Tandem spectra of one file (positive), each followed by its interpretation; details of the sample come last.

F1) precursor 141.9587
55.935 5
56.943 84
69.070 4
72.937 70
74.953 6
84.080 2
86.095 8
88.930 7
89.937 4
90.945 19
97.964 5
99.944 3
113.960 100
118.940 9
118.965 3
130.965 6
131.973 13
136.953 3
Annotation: Reads as inorganic or metal-containing ion. Estimated probability 0.80. Retention 1.5 min.

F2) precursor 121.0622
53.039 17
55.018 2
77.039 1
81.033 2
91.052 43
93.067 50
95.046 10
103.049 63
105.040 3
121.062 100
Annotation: Mass differences fit CO to 93.067, CH2O to 91.052. Retention 1.5 min.

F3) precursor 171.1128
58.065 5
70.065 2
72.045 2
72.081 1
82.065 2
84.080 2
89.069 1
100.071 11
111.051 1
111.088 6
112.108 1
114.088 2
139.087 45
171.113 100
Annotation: Ion C8H15N2O2+, likely [M+H]+ of C8H14N2O2; structure open. Estimated probability 0.83. Retention 1.5 min.
Peak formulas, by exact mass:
  58.065: C3H8N+
  84.080: C5H10N+ (loss of C3H5NO2)
  139.087: C7H11N2O+ (loss of CH4O)
  171.113: C8H15N2O2+ (precursor)

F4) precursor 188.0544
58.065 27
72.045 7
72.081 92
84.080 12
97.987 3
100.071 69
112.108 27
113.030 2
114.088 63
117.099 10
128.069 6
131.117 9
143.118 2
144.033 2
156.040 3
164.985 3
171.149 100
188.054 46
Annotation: The ion is C6H7N5NaO+. This ion alone may not settle the call. Some main peaks are unassigned, so the spectrum may be mixed. Retention 1.6 min.

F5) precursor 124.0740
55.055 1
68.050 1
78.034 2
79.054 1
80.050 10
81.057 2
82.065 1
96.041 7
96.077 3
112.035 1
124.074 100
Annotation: Low-mass fragments fit 82.065 C5H8N+, 80.050 C5H6N+, 79.054 C6H7+, 78.034 C5H4N+, 68.050 C4H6N+. Retention 1.6 min.

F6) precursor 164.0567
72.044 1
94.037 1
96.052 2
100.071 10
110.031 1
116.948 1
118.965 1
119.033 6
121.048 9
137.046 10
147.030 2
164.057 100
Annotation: Tentatively Pterin, Nc1nc(O)c2nccnc2n1 (C6H5N5O, [M+H]+). Retention 1.6 min.

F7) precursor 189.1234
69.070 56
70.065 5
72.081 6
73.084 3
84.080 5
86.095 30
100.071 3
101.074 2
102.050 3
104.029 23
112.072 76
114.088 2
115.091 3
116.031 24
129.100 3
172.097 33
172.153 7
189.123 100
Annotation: The ion is C8H17N2O3+. Retention 1.6 min.

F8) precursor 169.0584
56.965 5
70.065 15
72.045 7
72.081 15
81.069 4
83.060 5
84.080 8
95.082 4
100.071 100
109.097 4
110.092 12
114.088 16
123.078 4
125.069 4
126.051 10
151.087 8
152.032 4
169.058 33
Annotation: Ion formula probably C5H10N2NaO3+. The call may need more than this one scan. Some main peaks are unassigned, so the spectrum may be mixed. Retention 1.6 min.

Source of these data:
Organism: Caenorhabditis elegans
Acquired on: Q Exactive HF
Study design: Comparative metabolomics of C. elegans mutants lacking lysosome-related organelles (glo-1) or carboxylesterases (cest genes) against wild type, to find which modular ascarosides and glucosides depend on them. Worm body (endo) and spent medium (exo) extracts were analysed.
Method: positive ion mode
Genotype: cest-33 mutant
Material: spent medium (exo-metabolome)
Dataset: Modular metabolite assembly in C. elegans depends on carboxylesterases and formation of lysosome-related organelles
